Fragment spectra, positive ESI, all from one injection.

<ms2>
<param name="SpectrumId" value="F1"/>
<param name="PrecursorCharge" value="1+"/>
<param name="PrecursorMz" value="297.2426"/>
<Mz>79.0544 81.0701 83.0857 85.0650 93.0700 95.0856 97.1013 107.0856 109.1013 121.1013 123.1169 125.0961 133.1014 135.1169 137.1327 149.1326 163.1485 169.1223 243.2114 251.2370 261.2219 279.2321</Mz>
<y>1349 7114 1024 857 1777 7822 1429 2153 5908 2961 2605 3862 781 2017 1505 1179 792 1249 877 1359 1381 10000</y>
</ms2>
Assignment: Composition C18H33O3+; not identified further. A better scan would help confirm this. (p = 0.98). Observed at 635 s.
Peaks:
- m/z 279.2321 C18H31O2+ (loss of H2O)
- m/z 261.2219 C18H29O+ (loss of 2 H2O)
- m/z 251.2370 C17H31O+ (loss of CH2O2)
- m/z 243.2114 C18H27+ (loss of 3 H2O)
- m/z 169.1223 C10H17O2+ (loss of C8H16O)
- m/z 163.1485 C12H19+ (loss of C6H14O3)
- m/z 149.1326 C11H17+ (loss of C7H16O3)
- m/z 137.1327 C10H17+ (loss of C8H16O3)
- m/z 135.1169 C10H15+ (loss of C8H18O3)
- m/z 133.1014 C10H13+ (loss of C8H20O3)
- m/z 125.0961 C8H13O+ (loss of C10H20O2)
- m/z 123.1169 C9H15+ (loss of C9H18O3)
- m/z 121.1013 C9H13+ (loss of C9H20O3)
- m/z 109.1013 C8H13+ (loss of C10H20O3)
- m/z 107.0856 C8H11+ (loss of C10H22O3)
- m/z 97.1013 C7H13+
- m/z 95.0856 C7H11+
- m/z 93.0700 C7H9+
- m/z 85.0650 C5H9O+
- m/z 83.0857 C6H11+
- m/z 81.0701 C6H9+
- m/z 79.0544 C6H7+

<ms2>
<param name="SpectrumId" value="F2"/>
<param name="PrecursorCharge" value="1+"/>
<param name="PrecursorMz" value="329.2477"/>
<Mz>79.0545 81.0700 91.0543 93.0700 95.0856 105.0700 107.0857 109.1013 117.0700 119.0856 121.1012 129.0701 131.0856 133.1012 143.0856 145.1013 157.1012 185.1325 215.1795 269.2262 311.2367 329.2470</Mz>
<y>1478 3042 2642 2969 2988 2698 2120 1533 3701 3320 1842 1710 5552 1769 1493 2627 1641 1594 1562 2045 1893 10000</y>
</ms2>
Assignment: Likely the lipid FA 22:5;O (C22H34O3, [M+H-H2O]+). (p = 0.80). Observed at 636 s.
Peaks:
- m/z 329.2470 precursor
- m/z 311.2367 C22H31O+ (loss of H2O)
- m/z 269.2262 C20H29+ (loss of C2H4O2)
- m/z 215.1795 C16H23+ (loss of C6H10O2)
- m/z 185.1325 C14H17+ (loss of C8H16O2)
- m/z 157.1012 C12H13+ (loss of C10H20O2)
- m/z 145.1013 C11H13+ (loss of C11H20O2)
- m/z 143.0856 C11H11+ (loss of C11H22O2)
- m/z 133.1012 C10H13+ (loss of C12H20O2)
- m/z 131.0856 C10H11+ (loss of C12H22O2)
- m/z 129.0701 C10H9+
- m/z 121.1012 C9H13+
- m/z 119.0856 C9H11+
- m/z 117.0700 C9H9+
- m/z 109.1013 C8H13+
- m/z 107.0857 C8H11+
- m/z 105.0700 C8H9+
- m/z 95.0856 C7H11+
- m/z 93.0700 C7H9+
- m/z 91.0543 C7H7+
- m/z 81.0700 C6H9+
- m/z 79.0545 C6H7+

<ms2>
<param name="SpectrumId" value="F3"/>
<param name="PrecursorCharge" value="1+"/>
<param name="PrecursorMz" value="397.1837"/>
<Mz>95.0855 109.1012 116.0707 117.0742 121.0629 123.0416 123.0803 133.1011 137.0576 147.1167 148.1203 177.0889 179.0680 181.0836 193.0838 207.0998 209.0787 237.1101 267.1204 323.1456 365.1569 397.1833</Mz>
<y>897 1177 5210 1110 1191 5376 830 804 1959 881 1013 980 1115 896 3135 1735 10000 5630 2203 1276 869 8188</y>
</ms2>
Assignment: Ion C18H30NaO8+, likely [M+Na]+ of C18H30O8; structure open. (p = 0.88). Observed at 649 s.
Peaks:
- m/z 397.1833 precursor
- m/z 365.1569 C17H26NaO7+ (loss of CH4O)
- m/z 267.1204 C12H20NaO5+ (loss of C6H10O3)
- m/z 237.1101 C11H18NaO4+ (loss of C7H12O4)
- m/z 209.0787 C9H14NaO4+ (loss of C9H16O4)
- m/z 207.0998 C10H16NaO3+ (loss of C8H14O5)
- m/z 193.0838 C9H14NaO3+
- m/z 181.0836 C8H14NaO3+
- m/z 179.0680 C8H12NaO3+
- m/z 177.0889 C9H14NaO2+
- m/z 147.1167 C11H15+
- m/z 137.0576 C6H10NaO2+
- m/z 133.1011 C10H13+
- m/z 123.0803 C8H11O+
- m/z 123.0416 C5H8NaO2+
- m/z 121.0629 C6H10NaO+
- m/z 109.1012 C8H13+
- m/z 95.0855 C7H11+

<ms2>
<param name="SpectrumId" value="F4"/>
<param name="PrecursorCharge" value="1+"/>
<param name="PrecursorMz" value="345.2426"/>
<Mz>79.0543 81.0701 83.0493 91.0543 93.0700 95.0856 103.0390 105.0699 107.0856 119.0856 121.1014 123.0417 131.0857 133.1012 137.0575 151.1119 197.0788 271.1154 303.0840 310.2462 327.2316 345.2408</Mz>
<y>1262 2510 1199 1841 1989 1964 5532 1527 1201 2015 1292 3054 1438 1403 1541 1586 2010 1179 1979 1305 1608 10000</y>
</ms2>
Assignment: Losses from the precursor: H2O to 327.2316. By mass alone: 151.1119 C10H15O+, 133.1012 C10H13+, 131.0857 C10H11+, 121.1014 C9H13+, 119.0856 C9H11+, 107.0856 C8H11+, 105.0699 C8H9+, 103.0390 C4H7O3+, 95.0856 C7H11+, 93.0700 C7H9+, 91.0543 C7H7+, 83.0493 C5H7O+, 81.0701 C6H9+, 79.0543 C6H7+. Formula: undetermined. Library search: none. Observed at 619 s.

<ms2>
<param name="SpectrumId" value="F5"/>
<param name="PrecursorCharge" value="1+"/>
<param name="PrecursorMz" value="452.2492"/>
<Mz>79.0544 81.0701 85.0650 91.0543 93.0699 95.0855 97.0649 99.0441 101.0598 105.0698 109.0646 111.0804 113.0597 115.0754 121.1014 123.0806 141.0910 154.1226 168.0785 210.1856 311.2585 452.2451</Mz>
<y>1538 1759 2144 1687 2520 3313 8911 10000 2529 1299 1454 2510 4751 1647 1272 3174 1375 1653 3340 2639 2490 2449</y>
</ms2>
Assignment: Ion formula probably C20H38NO10+. (p = 0.76). Observed at 583 s.
Peaks:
- m/z 452.2451 precursor
- m/z 311.2585 C19H35O3+ (loss of CH3NO7)
- m/z 210.1856 C13H24NO+
- m/z 168.0785 C9H12O3+•
- m/z 154.1226 C9H16NO+
- m/z 141.0910 C8H13O2+
- m/z 123.0806 C8H11O+
- m/z 121.1014 C9H13+
- m/z 115.0754 C6H11O2+
- m/z 113.0597 C6H9O2+
- m/z 111.0804 C7H11O+
- m/z 109.0646 C7H9O+
- m/z 105.0698 C8H9+
- m/z 101.0598 C5H9O2+
- m/z 99.0441 C5H7O2+
- m/z 97.0649 C6H9O+
- m/z 95.0855 C7H11+
- m/z 93.0699 C7H9+
- m/z 91.0543 C7H7+
- m/z 85.0650 C5H9O+
- m/z 81.0701 C6H9+
- m/z 79.0544 C6H7+

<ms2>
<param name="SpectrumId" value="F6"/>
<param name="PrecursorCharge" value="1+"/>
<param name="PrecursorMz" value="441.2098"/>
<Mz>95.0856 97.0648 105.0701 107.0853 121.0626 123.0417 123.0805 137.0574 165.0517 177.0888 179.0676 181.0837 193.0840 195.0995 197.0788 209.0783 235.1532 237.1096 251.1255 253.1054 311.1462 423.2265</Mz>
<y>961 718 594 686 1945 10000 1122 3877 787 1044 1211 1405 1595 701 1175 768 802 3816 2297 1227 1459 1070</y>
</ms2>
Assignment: Ion C20H34NaO9+, likely [M+Na]+ of C20H34O9; structure open. (p = 0.85). Observed at 585 s.
Peaks:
- m/z 311.1462 C14H24NaO6+ (loss of C6H10O3)
- m/z 253.1054 C11H18NaO5+ (loss of C9H16O4)
- m/z 251.1255 C12H20NaO4+ (loss of C8H14O5)
- m/z 237.1096 C11H18NaO4+
- m/z 235.1532 C11H23O5+
- m/z 209.0783 C9H14NaO4+
- m/z 197.0788 C8H14NaO4+
- m/z 195.0995 C9H16NaO3+
- m/z 193.0840 C9H14NaO3+
- m/z 181.0837 C8H14NaO3+
- m/z 179.0676 C8H12NaO3+
- m/z 177.0888 C9H14NaO2+
- m/z 165.0517 C7H10NaO3+
- m/z 137.0574 C6H10NaO2+
- m/z 123.0805 C8H11O+
- m/z 123.0417 C5H8NaO2+
- m/z 121.0626 C6H10NaO+
- m/z 107.0853 C8H11+
- m/z 105.0701 C8H9+
- m/z 97.0648 C6H9O+
- m/z 95.0856 C7H11+

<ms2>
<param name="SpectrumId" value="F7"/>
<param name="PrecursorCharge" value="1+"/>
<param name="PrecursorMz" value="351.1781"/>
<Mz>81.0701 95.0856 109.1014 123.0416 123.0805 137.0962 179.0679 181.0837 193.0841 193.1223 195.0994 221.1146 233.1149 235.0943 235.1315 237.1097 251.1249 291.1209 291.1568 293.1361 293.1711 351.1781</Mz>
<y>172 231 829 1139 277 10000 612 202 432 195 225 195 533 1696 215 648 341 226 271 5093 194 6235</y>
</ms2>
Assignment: Ion C17H28NaO6+, likely [M+Na]+ of C17H28O6; structure open. (p = 0.77). Observed at 646 s.
Peaks:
- m/z 351.1781 precursor
- m/z 293.1361 C14H22NaO5+ (loss of C3H6O)
- m/z 237.1097 C11H18NaO4+ (loss of C6H10O2)
- m/z 235.0943 C11H16NaO4+ (loss of C6H12O2)
- m/z 233.1149 C12H18NaO3+ (loss of C5H10O3)
- m/z 193.0841 C9H14NaO3+ (loss of C8H14O3)
- m/z 179.0679 C8H12NaO3+ (loss of C9H16O3)
- m/z 137.0962 C9H13O+
- m/z 123.0416 C5H8NaO2+
- m/z 109.1014 C8H13+

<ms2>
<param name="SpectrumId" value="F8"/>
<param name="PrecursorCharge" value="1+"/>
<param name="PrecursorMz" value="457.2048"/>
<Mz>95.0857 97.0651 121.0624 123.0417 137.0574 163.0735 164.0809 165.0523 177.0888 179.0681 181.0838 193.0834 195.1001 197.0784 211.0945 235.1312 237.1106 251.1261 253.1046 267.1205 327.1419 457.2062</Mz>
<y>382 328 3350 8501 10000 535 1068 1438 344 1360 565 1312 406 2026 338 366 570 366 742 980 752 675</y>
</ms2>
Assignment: Ion C20H34NaO10+, likely [M+Na]+ of C20H34O10; structure open. (p = 0.84). Observed at 582 s.
Peaks:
- m/z 457.2062 precursor
- m/z 327.1419 C14H24NaO7+ (loss of C6H10O3)
- m/z 267.1205 C12H20NaO5+ (loss of C8H14O5)
- m/z 253.1046 C11H18NaO5+
- m/z 237.1106 C11H18NaO4+
- m/z 197.0784 C8H14NaO4+
- m/z 195.1001 C9H16NaO3+
- m/z 193.0834 C9H14NaO3+
- m/z 181.0838 C8H14NaO3+
- m/z 179.0681 C8H12NaO3+
- m/z 165.0523 C7H10NaO3+
- m/z 163.0735 C8H12NaO2+
- m/z 137.0574 C6H10NaO2+
- m/z 123.0417 C5H8NaO2+
- m/z 121.0624 C6H10NaO+

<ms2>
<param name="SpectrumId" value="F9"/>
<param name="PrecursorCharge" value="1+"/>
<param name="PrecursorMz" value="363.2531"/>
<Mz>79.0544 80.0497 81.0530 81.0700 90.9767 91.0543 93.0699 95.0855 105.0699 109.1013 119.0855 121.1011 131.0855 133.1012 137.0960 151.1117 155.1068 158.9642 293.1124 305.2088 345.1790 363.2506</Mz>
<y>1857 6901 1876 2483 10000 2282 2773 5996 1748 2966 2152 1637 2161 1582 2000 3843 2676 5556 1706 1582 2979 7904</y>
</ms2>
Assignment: Ion formula probably C22H35O4+. (p = 0.78). Observed at 608 s.
Peaks:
- m/z 363.2506 precursor
- m/z 155.1068 C9H15O2+
- m/z 151.1117 C10H15O+
- m/z 137.0960 C9H13O+
- m/z 133.1012 C10H13+
- m/z 131.0855 C10H11+
- m/z 121.1011 C9H13+
- m/z 119.0855 C9H11+
- m/z 109.1013 C8H13+
- m/z 105.0699 C8H9+
- m/z 95.0855 C7H11+
- m/z 93.0699 C7H9+
- m/z 91.0543 C7H7+
- m/z 81.0700 C6H9+
- m/z 79.0544 C6H7+

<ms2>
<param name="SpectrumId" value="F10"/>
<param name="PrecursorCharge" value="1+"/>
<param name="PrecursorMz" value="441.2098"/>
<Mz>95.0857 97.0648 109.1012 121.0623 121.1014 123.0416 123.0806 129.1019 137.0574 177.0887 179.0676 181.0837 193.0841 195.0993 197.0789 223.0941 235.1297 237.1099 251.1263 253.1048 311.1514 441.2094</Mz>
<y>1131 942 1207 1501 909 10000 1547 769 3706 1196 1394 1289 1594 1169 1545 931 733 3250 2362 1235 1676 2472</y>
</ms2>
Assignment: Ion C20H34NaO9+, likely [M+Na]+ of C20H34O9; structure open. (p = 0.86). Observed at 594 s.
Peaks:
- m/z 441.2094 precursor
- m/z 253.1048 C11H18NaO5+ (loss of C9H16O4)
- m/z 251.1263 C12H20NaO4+ (loss of C8H14O5)
- m/z 237.1099 C11H18NaO4+
- m/z 235.1297 C12H20NaO3+
- m/z 223.0941 C10H16NaO4+
- m/z 197.0789 C8H14NaO4+
- m/z 195.0993 C9H16NaO3+
- m/z 193.0841 C9H14NaO3+
- m/z 181.0837 C8H14NaO3+
- m/z 179.0676 C8H12NaO3+
- m/z 177.0887 C9H14NaO2+
- m/z 137.0574 C6H10NaO2+
- m/z 123.0806 C8H11O+
- m/z 123.0416 C5H8NaO2+
- m/z 121.1014 C9H13+
- m/z 121.0623 C6H10NaO+
- m/z 109.1012 C8H13+
- m/z 97.0648 C6H9O+
- m/z 95.0857 C7H11+

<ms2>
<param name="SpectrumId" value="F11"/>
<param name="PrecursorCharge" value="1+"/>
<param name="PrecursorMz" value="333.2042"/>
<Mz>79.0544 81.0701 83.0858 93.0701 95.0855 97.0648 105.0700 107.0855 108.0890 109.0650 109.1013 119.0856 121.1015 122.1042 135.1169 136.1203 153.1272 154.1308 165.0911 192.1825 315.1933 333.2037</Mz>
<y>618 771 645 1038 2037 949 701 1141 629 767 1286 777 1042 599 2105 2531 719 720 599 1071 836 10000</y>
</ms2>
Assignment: Ion formula probably C18H30NaO4+. The call may need more than this one scan. (p = 0.61). Observed at 577 s.
Peaks:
- m/z 333.2037 precursor
- m/z 315.1933 C18H28NaO3+ (loss of H2O)
- m/z 165.0911 C10H13O2+ (loss of C8H17NaO2)
- m/z 153.1272 C10H17O+ (loss of C8H13NaO3)
- m/z 135.1169 C10H15+ (loss of C8H15NaO4)
- m/z 121.1015 C9H13+
- m/z 119.0856 C9H11+
- m/z 109.1013 C8H13+
- m/z 109.0650 C7H9O+
- m/z 107.0855 C8H11+
- m/z 105.0700 C8H9+
- m/z 97.0648 C6H9O+
- m/z 95.0855 C7H11+
- m/z 93.0701 C7H9+
- m/z 83.0858 C6H11+
- m/z 81.0701 C6H9+
- m/z 79.0544 C6H7+

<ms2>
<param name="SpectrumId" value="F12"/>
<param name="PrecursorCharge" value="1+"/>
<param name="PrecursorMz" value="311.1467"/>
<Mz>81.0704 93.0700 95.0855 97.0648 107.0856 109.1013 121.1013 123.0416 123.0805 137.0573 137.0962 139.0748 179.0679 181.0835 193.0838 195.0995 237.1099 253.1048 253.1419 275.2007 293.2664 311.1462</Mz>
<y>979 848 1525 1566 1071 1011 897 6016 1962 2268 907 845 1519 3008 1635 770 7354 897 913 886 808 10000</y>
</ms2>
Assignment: Ion C14H24NaO6+, likely [M+Na]+ of C14H24O6; structure open. (p = 0.83). Observed at 583 s.
Peaks:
- m/z 311.1462 precursor
- m/z 253.1419 C12H22NaO4+ (loss of C2H2O2)
- m/z 253.1048 C11H18NaO5+ (loss of C3H6O)
- m/z 237.1099 C11H18NaO4+ (loss of C3H6O2)
- m/z 195.0995 C9H16NaO3+ (loss of C5H8O3)
- m/z 193.0838 C9H14NaO3+ (loss of C5H10O3)
- m/z 181.0835 C8H14NaO3+ (loss of C6H10O3)
- m/z 179.0679 C8H12NaO3+ (loss of C6H12O3)
- m/z 139.0748 C8H11O2+ (loss of C6H13NaO4)
- m/z 137.0962 C9H13O+ (loss of C5H11NaO5)
- m/z 137.0573 C6H10NaO2+ (loss of C8H14O4)
- m/z 123.0805 C8H11O+ (loss of C6H13NaO5)
- m/z 123.0416 C5H8NaO2+ (loss of C9H16O4)
- m/z 121.1013 C9H13+ (loss of C5H11NaO6)
- m/z 109.1013 C8H13+
- m/z 107.0856 C8H11+
- m/z 97.0648 C6H9O+
- m/z 95.0855 C7H11+
- m/z 93.0700 C7H9+
- m/z 81.0704 C6H9+

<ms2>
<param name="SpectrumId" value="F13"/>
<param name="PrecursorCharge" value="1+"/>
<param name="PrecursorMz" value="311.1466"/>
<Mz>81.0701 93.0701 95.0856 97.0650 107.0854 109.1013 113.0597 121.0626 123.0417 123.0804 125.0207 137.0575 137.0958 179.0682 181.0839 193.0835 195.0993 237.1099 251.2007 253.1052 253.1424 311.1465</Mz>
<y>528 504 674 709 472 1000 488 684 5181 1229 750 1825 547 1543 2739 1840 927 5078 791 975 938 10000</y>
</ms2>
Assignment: Ion C14H24NaO6+, likely [M+Na]+ of C14H24O6; structure open. (p = 0.85). Observed at 625 s.
Peaks:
- m/z 311.1465 precursor
- m/z 253.1052 C11H18NaO5+ (loss of C3H6O)
- m/z 237.1099 C11H18NaO4+ (loss of C3H6O2)
- m/z 195.0993 C9H16NaO3+ (loss of C5H8O3)
- m/z 193.0835 C9H14NaO3+ (loss of C5H10O3)
- m/z 181.0839 C8H14NaO3+ (loss of C6H10O3)
- m/z 179.0682 C8H12NaO3+ (loss of C6H12O3)
- m/z 137.0958 C9H13O+ (loss of C5H11NaO5)
- m/z 137.0575 C6H10NaO2+ (loss of C8H14O4)
- m/z 125.0207 C4H6NaO3+ (loss of C10H18O3)
- m/z 123.0804 C8H11O+ (loss of C6H13NaO5)
- m/z 123.0417 C5H8NaO2+ (loss of C9H16O4)
- m/z 121.0626 C6H10NaO+ (loss of C8H14O5)
- m/z 113.0597 C6H9O2+ (loss of C8H15NaO4)
- m/z 109.1013 C8H13+
- m/z 107.0854 C8H11+
- m/z 97.0650 C6H9O+
- m/z 95.0856 C7H11+
- m/z 93.0701 C7H9+
- m/z 81.0701 C6H9+

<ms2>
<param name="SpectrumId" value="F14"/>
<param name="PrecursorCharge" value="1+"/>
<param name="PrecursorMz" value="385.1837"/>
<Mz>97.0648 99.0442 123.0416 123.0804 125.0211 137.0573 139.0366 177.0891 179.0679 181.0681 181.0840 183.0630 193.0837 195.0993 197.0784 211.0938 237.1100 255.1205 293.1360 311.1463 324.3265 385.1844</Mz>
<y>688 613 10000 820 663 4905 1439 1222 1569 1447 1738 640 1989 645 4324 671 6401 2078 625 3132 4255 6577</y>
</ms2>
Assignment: Ion formula probably C17H30NaO8+. (p = 0.62). Observed at 646 s.
Peaks:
- m/z 385.1844 precursor
- m/z 311.1463 C14H24NaO6+ (loss of C3H6O2)
- m/z 293.1360 C14H22NaO5+ (loss of C3H8O3)
- m/z 255.1205 C11H20NaO5+ (loss of C6H10O3)
- m/z 237.1100 C11H18NaO4+ (loss of C6H12O4)
- m/z 211.0938 C9H16NaO4+ (loss of C8H14O4)
- m/z 197.0784 C8H14NaO4+ (loss of C9H16O4)
- m/z 195.0993 C9H16NaO3+ (loss of C8H14O5)
- m/z 193.0837 C9H14NaO3+ (loss of C8H16O5)
- m/z 183.0630 C7H12NaO4+
- m/z 181.0840 C8H14NaO3+
- m/z 179.0679 C8H12NaO3+
- m/z 177.0891 C9H14NaO2+
- m/z 139.0366 C5H8NaO3+
- m/z 137.0573 C6H10NaO2+
- m/z 125.0211 C4H6NaO3+
- m/z 123.0804 C8H11O+
- m/z 123.0416 C5H8NaO2+
- m/z 99.0442 C5H7O2+
- m/z 97.0648 C6H9O+

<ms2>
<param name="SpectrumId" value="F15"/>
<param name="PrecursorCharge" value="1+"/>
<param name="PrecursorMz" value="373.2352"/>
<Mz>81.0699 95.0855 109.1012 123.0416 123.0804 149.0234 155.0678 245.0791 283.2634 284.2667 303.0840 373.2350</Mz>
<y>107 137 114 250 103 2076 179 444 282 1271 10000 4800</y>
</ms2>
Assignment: Composition C21H34NaO4+; not identified further. This ion alone may not settle the call. Observed at 638 s.

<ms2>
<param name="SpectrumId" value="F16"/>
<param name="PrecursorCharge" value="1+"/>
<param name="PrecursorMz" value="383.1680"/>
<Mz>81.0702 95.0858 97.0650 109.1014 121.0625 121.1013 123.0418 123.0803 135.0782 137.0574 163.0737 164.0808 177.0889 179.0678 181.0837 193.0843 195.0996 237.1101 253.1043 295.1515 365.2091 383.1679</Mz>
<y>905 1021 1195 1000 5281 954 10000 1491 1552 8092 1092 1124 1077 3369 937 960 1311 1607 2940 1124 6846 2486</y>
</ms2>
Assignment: Ion C17H28NaO8+, likely [M+Na]+ of C17H28O8; structure open. (p = 0.79). Observed at 580 s.
Peaks:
- m/z 383.1679 precursor
- m/z 295.1515 C14H24NaO5+ (loss of C3H4O3)
- m/z 253.1043 C11H18NaO5+ (loss of C6H10O3)
- m/z 237.1101 C11H18NaO4+ (loss of C6H10O4)
- m/z 195.0996 C9H16NaO3+ (loss of C8H12O5)
- m/z 193.0843 C9H14NaO3+ (loss of C8H14O5)
- m/z 181.0837 C8H14NaO3+
- m/z 179.0678 C8H12NaO3+
- m/z 177.0889 C9H14NaO2+
- m/z 163.0737 C8H12NaO2+
- m/z 137.0574 C6H10NaO2+
- m/z 135.0782 C7H12NaO+
- m/z 123.0803 C8H11O+
- m/z 123.0418 C5H8NaO2+
- m/z 121.1013 C9H13+
- m/z 121.0625 C6H10NaO+
- m/z 109.1014 C8H13+
- m/z 97.0650 C6H9O+
- m/z 95.0858 C7H11+
- m/z 81.0702 C6H9+

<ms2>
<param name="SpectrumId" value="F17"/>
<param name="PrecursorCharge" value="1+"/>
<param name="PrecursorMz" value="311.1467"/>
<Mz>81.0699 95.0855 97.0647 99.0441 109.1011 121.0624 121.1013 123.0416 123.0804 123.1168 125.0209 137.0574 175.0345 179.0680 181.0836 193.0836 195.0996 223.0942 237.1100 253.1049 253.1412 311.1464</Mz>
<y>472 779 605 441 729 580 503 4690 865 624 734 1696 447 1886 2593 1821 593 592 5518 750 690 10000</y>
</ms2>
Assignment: Ion C14H24NaO6+, likely [M+Na]+ of C14H24O6; structure open. (p = 0.86). Observed at 639 s.
Peaks:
- m/z 311.1464 precursor
- m/z 253.1412 C12H22NaO4+ (loss of C2H2O2)
- m/z 253.1049 C11H18NaO5+ (loss of C3H6O)
- m/z 237.1100 C11H18NaO4+ (loss of C3H6O2)
- m/z 223.0942 C10H16NaO4+ (loss of C4H8O2)
- m/z 195.0996 C9H16NaO3+ (loss of C5H8O3)
- m/z 193.0836 C9H14NaO3+ (loss of C5H10O3)
- m/z 181.0836 C8H14NaO3+ (loss of C6H10O3)
- m/z 179.0680 C8H12NaO3+ (loss of C6H12O3)
- m/z 137.0574 C6H10NaO2+ (loss of C8H14O4)
- m/z 125.0209 C4H6NaO3+ (loss of C10H18O3)
- m/z 123.1168 C9H15+ (loss of C5H9NaO6)
- m/z 123.0804 C8H11O+ (loss of C6H13NaO5)
- m/z 123.0416 C5H8NaO2+ (loss of C9H16O4)
- m/z 121.1013 C9H13+ (loss of C5H11NaO6)
- m/z 121.0624 C6H10NaO+ (loss of C8H14O5)
- m/z 109.1011 C8H13+
- m/z 99.0441 C5H7O2+
- m/z 97.0647 C6H9O+
- m/z 95.0855 C7H11+
- m/z 81.0699 C6H9+

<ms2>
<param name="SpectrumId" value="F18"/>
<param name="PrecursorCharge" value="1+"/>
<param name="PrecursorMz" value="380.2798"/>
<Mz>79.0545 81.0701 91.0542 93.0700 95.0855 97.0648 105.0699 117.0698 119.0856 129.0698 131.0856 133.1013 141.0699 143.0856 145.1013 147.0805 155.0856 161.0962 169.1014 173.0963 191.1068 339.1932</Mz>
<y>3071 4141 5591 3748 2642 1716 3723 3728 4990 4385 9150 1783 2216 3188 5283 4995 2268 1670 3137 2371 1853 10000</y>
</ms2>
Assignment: Ion C22H38NO4+, likely [M+NH4]+ of C22H34O4; structure open. (p = 0.90). Observed at 619 s.
Peaks:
- m/z 191.1068 C12H15O2+ (loss of C10H23NO2)
- m/z 173.0963 C12H13O+
- m/z 169.1014 C13H13+
- m/z 161.0962 C11H13O+
- m/z 155.0856 C12H11+
- m/z 147.0805 C10H11O+
- m/z 145.1013 C11H13+
- m/z 143.0856 C11H11+
- m/z 141.0699 C11H9+
- m/z 133.1013 C10H13+
- m/z 131.0856 C10H11+
- m/z 129.0698 C10H9+
- m/z 119.0856 C9H11+
- m/z 117.0698 C9H9+
- m/z 105.0699 C8H9+
- m/z 97.0648 C6H9O+
- m/z 95.0855 C7H11+
- m/z 93.0700 C7H9+
- m/z 91.0542 C7H7+
- m/z 81.0701 C6H9+
- m/z 79.0545 C6H7+

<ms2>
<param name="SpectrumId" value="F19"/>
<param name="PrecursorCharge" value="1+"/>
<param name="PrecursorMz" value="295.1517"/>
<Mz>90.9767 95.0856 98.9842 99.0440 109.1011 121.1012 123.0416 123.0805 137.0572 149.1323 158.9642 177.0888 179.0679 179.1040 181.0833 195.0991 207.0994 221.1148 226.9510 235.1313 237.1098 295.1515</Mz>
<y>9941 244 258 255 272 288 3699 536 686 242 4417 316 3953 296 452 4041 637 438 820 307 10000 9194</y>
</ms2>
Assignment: Ion formula probably C14H24NaO5+. (p = 0.58). Observed at 643 s.
Peaks:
- m/z 295.1515 precursor
- m/z 237.1098 C11H18NaO4+ (loss of C3H6O)
- m/z 221.1148 C11H18NaO3+ (loss of C3H6O2)
- m/z 207.0994 C10H16NaO3+ (loss of C4H8O2)
- m/z 195.0991 C9H16NaO3+ (loss of C5H8O2)
- m/z 181.0833 C8H14NaO3+ (loss of C6H10O2)
- m/z 179.0679 C8H12NaO3+ (loss of C6H12O2)
- m/z 137.0572 C6H10NaO2+ (loss of C8H14O3)
- m/z 123.0805 C8H11O+ (loss of C6H13NaO4)
- m/z 123.0416 C5H8NaO2+ (loss of C9H16O3)

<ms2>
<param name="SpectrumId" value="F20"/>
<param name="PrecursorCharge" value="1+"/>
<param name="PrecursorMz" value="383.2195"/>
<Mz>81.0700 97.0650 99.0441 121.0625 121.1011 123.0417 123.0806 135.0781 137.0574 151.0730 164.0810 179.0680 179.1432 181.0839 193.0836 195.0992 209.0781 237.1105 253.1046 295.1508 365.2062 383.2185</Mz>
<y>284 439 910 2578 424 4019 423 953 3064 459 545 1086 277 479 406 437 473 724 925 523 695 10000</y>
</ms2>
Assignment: Ion C22H32NaO4+, likely [M+Na]+ of C22H32O4; structure open. (p = 0.78). Observed at 592 s.
Peaks:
- m/z 383.2185 precursor
- m/z 237.1105 C11H18NaO4+ (loss of C11H14)
- m/z 209.0781 C9H14NaO4+ (loss of C13H18)
- m/z 195.0992 C9H16NaO3+ (loss of C13H16O)
- m/z 193.0836 C9H14NaO3+ (loss of C13H18O)
- m/z 181.0839 C8H14NaO3+
- m/z 179.1432 C12H19O+
- m/z 179.0680 C8H12NaO3+
- m/z 151.0730 C7H12NaO2+
- m/z 137.0574 C6H10NaO2+
- m/z 135.0781 C7H12NaO+
- m/z 123.0806 C8H11O+
- m/z 123.0417 C5H8NaO2+
- m/z 121.1011 C9H13+
- m/z 121.0625 C6H10NaO+
- m/z 99.0441 C5H7O2+
- m/z 97.0650 C6H9O+
- m/z 81.0700 C6H9+

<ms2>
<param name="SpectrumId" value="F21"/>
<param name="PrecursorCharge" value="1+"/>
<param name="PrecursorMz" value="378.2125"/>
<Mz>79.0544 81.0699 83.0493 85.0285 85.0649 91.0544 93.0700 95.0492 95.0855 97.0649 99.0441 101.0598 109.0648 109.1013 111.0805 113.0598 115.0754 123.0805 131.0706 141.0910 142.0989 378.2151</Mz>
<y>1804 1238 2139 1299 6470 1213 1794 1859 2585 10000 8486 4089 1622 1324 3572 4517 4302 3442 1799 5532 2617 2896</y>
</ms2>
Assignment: Composition C17H32NO8+; not identified further. A better scan would help confirm this. (p = 0.92). Observed at 579 s.
Peaks:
- m/z 378.2151 precursor
- m/z 141.0910 C8H13O2+
- m/z 131.0706 C6H11O3+
- m/z 123.0805 C8H11O+
- m/z 115.0754 C6H11O2+
- m/z 113.0598 C6H9O2+
- m/z 111.0805 C7H11O+
- m/z 109.1013 C8H13+
- m/z 109.0648 C7H9O+
- m/z 101.0598 C5H9O2+
- m/z 99.0441 C5H7O2+
- m/z 97.0649 C6H9O+
- m/z 95.0855 C7H11+
- m/z 95.0492 C6H7O+
- m/z 93.0700 C7H9+
- m/z 91.0544 C7H7+
- m/z 85.0649 C5H9O+
- m/z 85.0285 C4H5O2+
- m/z 83.0493 C5H7O+
- m/z 81.0699 C6H9+
- m/z 79.0544 C6H7+

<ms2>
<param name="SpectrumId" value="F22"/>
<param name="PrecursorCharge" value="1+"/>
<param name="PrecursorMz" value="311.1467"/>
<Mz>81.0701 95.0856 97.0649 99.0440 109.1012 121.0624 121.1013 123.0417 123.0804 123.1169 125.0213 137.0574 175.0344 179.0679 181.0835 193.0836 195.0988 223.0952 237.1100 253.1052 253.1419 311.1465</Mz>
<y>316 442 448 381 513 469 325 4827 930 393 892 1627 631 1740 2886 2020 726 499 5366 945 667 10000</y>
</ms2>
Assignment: Ion C14H24NaO6+, likely [M+Na]+ of C14H24O6; structure open. (p = 0.87). Observed at 645 s.
Peaks:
- m/z 311.1465 precursor
- m/z 253.1419 C12H22NaO4+ (loss of C2H2O2)
- m/z 253.1052 C11H18NaO5+ (loss of C3H6O)
- m/z 237.1100 C11H18NaO4+ (loss of C3H6O2)
- m/z 223.0952 C10H16NaO4+ (loss of C4H8O2)
- m/z 195.0988 C9H16NaO3+ (loss of C5H8O3)
- m/z 193.0836 C9H14NaO3+ (loss of C5H10O3)
- m/z 181.0835 C8H14NaO3+ (loss of C6H10O3)
- m/z 179.0679 C8H12NaO3+ (loss of C6H12O3)
- m/z 137.0574 C6H10NaO2+ (loss of C8H14O4)
- m/z 125.0213 C4H6NaO3+ (loss of C10H18O3)
- m/z 123.1169 C9H15+ (loss of C5H9NaO6)
- m/z 123.0804 C8H11O+ (loss of C6H13NaO5)
- m/z 123.0417 C5H8NaO2+ (loss of C9H16O4)
- m/z 121.1013 C9H13+ (loss of C5H11NaO6)
- m/z 121.0624 C6H10NaO+ (loss of C8H14O5)
- m/z 109.1012 C8H13+
- m/z 99.0440 C5H7O2+
- m/z 97.0649 C6H9O+
- m/z 95.0856 C7H11+
- m/z 81.0701 C6H9+

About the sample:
Organism listed for the study: Coral
MS platform: Q Exactive
Title: Coral Organelles
Keywords: Coral, non-targted metabolomics
